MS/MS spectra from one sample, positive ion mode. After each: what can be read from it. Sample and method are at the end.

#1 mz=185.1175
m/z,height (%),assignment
55.9349,16,
79.0544,14,C6H7+
81.0700,32,C6H9+
83.0857,14,C6H11+
84.9598,99,
85.0286,11,C4H5O2+
85.0649,100,C5H9O+
93.0700,25,C7H9+ (C3H8O3 lost)
95.0855,18,C7H11+ (C3H6O3 lost)
97.0650,14,C6H9O+ (C4H8O2 lost)
102.9703,14,
105.9350,13,
107.0856,56,C8H11+ (C2H6O3 lost)
109.0650,87,C7H9O+ (C3H8O2 lost)
111.0444,14,C6H7O2+ (C4H10O lost)
111.0806,21,C7H11O+ (C3H6O2 lost)
114.9564,43,
115.9642,12,
116.9721,26,
117.9798,35,
121.1014,39,C9H13+ (CH2O2 + H2O lost)
123.0808,22,C8H11O+ (C2H6O2 lost)
123.1171,12,C9H15+ (CH2O3 lost)
125.0963,38,C8H13O+ (C2H4O2 lost)
126.0552,16,
128.9511,14,
131.0860,14,C10H11+ (3 H2O lost)
132.9671,13,
135.0808,23,C9H11O+ (CH6O2 lost)
139.1121,23,C9H15O+ (CH2O2 lost)
143.9971,24,
149.0962,24,C10H13O+ (2 H2O lost)
153.0911,27,C9H13O2+ (CH4O lost)
162.0074,18,
163.9402,19,
167.1069,37,C10H15O2+ (H2O lost)
Assignment: C10H17O3+; most likely C10H16O3 as [M+H]+. No structure assigned. Observed at 2.6 min.

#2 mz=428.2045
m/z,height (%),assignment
60.0813,5,C3H10N+
86.0967,17,C5H12N+
91.8886,6,
104.1071,88,C5H14NO+
105.1102,6,
107.0610,5,
107.9994,5,
123.0013,5,
184.0737,100,C5H15NO4P+
185.0777,7,
428.2049,7,precursor
Assignment: Probably LPC 9:1;O2, C17H34NO9P, as [M+H]+. Observed at 2.6 min.

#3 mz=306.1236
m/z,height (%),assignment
68.8929,1,
72.8905,1,
84.8650,1,
90.9766,3,
95.9808,1,
98.0940,1,
156.0526,1,C7H7N3Na+
157.0765,2,
161.0712,2,C9H9N2O+
169.0860,1,
170.0893,1,C5H13N3NaO2+
175.0336,1,
184.9410,1,
203.2283,1,
227.8789,1,
239.0892,4,
262.0977,1,C11H17N3NaOS+ (C2H4O lost)
291.1003,27,C12H18N3NaO2S+•
292.1034,4,
306.1237,100,precursor
Assignment: Best ion formula, uncertain: C13H21N3NaO2S+. This ion alone may not settle the call. Observed at 2.7 min.

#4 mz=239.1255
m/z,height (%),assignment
58.0656,11,
59.0496,1,C3H7O+
59.0689,1,
69.0451,1,
84.0445,2,
89.0598,1,C4H9O2+
90.9769,1,
91.8881,1,
105.0336,1,C7H5O+
113.0600,1,C6H9O2+
118.8912,1,
122.1501,1,
123.0808,1,C8H11O+
124.0843,1,
133.0863,1,C6H13O3+
158.1540,1,
163.0754,1,
195.1015,1,
195.1238,1,
207.0995,11,C10H16NaO3+ (CH4O lost)
208.1027,1,
221.1152,2,C11H18NaO3+ (H2O lost)
223.8301,1,
239.1254,100,precursor
Assignment: Best ion formula, uncertain: C11H20NaO4+. This scan alone may not settle the call. Observed at 2.6 min.

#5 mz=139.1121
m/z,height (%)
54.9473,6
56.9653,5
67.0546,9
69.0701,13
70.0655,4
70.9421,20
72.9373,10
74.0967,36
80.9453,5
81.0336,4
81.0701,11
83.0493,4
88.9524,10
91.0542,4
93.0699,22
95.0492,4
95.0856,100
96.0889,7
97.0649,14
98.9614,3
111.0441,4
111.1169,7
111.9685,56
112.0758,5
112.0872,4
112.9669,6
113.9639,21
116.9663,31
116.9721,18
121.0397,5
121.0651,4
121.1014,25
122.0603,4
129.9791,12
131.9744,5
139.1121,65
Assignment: Best ion formula, uncertain: C9H15O+. Observed at 2.6 min.

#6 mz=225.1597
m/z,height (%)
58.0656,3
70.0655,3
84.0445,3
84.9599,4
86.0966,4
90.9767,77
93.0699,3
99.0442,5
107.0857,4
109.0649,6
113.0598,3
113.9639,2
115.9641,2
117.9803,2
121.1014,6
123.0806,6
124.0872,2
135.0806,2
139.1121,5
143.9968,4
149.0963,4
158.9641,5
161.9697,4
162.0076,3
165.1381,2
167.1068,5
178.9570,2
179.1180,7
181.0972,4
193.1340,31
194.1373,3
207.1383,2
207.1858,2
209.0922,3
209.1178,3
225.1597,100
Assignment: Composition C12H21N2O2+; not identified further. This scan alone may not settle the call. Observed at 2.6 min.

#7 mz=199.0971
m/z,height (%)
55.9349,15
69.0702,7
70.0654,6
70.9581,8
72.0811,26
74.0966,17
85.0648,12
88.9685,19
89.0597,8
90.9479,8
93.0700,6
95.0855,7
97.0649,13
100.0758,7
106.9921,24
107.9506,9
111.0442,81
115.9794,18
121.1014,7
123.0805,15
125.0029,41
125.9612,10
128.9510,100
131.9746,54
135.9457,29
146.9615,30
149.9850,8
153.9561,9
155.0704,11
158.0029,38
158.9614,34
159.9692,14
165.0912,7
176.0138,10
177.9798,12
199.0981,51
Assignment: Composition C10H15O4+; not identified further. This scan alone may not settle the call. Some main peaks are unassigned, so the spectrum may be mixed. Observed at 2.7 min.

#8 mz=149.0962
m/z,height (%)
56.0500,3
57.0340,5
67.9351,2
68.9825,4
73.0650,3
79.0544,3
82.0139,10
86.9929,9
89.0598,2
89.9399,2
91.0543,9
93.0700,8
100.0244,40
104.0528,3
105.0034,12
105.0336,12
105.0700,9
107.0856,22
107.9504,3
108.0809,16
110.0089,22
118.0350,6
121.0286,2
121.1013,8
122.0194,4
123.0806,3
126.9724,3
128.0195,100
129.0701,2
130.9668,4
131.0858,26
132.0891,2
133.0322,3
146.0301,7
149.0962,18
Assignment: Composition C10H13O+; not identified further. Some main peaks are unassigned, so the spectrum may be mixed. Observed at 2.6 min.

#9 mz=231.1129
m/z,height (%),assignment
91.8881,1,
97.0647,2,
123.0806,2,
155.0703,3,
164.9208,2,
164.9296,4,
197.1174,2,
203.0819,69,C11H11N2O2+ (C2H4 lost)
204.0850,7,
231.1128,100,precursor
Assignment: C13H15N2O2+; most likely C13H14N2O2 as [M+H]+. No structure assigned. Observed at 2.7 min.

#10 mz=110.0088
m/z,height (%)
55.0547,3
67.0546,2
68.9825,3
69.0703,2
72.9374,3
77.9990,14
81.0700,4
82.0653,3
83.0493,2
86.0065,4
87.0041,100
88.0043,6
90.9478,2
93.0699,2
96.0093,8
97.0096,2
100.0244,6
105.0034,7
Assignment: Likely magnesium adduct ion: MgC3H4NO2+. Observed at 2.6 min.

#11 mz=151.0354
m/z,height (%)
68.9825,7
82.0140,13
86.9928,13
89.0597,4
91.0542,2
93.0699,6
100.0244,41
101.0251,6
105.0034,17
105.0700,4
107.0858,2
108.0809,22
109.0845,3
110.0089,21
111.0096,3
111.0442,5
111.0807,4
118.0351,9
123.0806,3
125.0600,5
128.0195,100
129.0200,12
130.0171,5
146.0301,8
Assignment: Likely magnesium adduct ion: MgC5H7N2O2+. Observed at 2.6 min.

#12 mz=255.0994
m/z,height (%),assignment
58.0656,54,C3H8N+
63.9943,28,C4O+•
74.0966,28,
80.0497,29,C5H6N+
80.0643,26,
84.0811,29,C5H10N+
86.0966,28,C5H12N+
89.0598,75,C4H9O2+
95.0492,33,C6H7O+
97.0650,45,C6H9O+
98.0599,33,C5H8NO+
99.0441,89,C5H7O2+
99.0806,38,C6H11O+
101.0598,41,C5H9O2+
123.0444,70,C7H7O2+
127.0757,35,C7H11O2+
132.9582,28,
137.0965,73,C9H13O+
161.0959,36,
163.0386,39,C9H7O3+ (C2H8N2O2 lost)
167.0858,65,
182.1545,45,
186.9120,41,
188.8197,29,
209.1075,33,
213.9232,38,
224.9593,36,
232.9293,49,
237.1025,50,
237.1484,100,
237.1599,60,
239.1489,43,
242.8493,29,
Assignment: C11H15N2O5+; most likely C11H11NO5 as [M+NH4]+. No structure assigned. This scan alone may not settle the call. Observed at 2.6 min.

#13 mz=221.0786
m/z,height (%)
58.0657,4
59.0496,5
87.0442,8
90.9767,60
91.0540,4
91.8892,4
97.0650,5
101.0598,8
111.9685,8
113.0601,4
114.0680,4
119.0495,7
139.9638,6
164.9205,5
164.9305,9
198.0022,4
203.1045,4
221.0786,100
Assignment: Best ion formula, uncertain: C10H14NaO4+. This ion alone may not settle the call. Observed at 2.7 min.

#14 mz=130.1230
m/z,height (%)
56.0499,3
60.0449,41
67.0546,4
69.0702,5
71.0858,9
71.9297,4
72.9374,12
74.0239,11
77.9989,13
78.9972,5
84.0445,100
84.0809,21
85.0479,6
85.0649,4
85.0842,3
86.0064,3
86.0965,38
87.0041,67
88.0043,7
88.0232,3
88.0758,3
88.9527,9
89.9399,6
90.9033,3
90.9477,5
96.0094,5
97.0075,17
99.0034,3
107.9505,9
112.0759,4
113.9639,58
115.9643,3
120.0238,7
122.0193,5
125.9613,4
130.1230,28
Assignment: Best ion formula, uncertain: C7H16NO+. Some main peaks are unassigned, so the spectrum may be mixed. Observed at 2.6 min.

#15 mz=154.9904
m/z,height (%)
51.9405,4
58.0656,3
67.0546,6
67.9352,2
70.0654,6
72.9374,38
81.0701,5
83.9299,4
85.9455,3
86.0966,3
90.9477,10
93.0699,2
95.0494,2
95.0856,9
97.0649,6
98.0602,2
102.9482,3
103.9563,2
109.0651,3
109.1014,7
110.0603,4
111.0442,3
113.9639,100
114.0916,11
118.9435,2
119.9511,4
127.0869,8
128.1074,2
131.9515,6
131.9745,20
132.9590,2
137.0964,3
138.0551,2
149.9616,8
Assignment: Likely iron adduct ion: FeC4H7N2O+. Observed at 2.7 min.

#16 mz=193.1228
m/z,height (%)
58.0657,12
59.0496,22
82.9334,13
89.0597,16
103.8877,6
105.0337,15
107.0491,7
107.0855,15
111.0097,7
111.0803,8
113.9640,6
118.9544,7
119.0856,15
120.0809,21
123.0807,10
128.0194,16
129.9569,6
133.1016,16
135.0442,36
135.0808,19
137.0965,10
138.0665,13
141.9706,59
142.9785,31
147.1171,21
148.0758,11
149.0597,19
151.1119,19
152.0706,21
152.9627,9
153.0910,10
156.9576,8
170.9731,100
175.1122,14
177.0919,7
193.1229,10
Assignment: Mass differences fit H2O to 175.1122, C2H2O to 151.1119, CH2O2 to 147.1171, C2H4O2 to 133.1016. Small ions: 147.1171 C11H15+, 137.0965 C9H13O+, 135.0808 C9H11O+, 133.1016 C10H13+, 123.0807 C8H11O+, 120.0809 C8H10N+, 119.0856 C9H11+, 107.0855 C8H11+, 89.0597 C4H9O2+, 59.0496 C3H7O+, 58.0657 C3H8N+. Commonly read as 120.0809 (phenylalanine immonium), 89.0597 (polyethylene glycol unit), though other structures fit. Observed at 2.8 min.

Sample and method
This injection: blank or medium control
Repository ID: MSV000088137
